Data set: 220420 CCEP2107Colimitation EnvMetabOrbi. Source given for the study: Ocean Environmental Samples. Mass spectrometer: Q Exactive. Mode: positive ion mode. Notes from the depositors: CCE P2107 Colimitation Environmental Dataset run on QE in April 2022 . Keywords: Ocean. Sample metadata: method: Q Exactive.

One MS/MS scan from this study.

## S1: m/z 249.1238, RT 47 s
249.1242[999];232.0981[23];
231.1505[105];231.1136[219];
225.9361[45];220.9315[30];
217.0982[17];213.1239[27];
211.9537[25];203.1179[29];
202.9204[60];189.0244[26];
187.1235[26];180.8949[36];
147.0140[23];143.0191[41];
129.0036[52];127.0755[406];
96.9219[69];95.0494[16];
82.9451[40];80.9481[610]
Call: Mass differences fit H2O to 231.1136. Composition C13H17N2O3+; not identified further. A better scan would help confirm this.
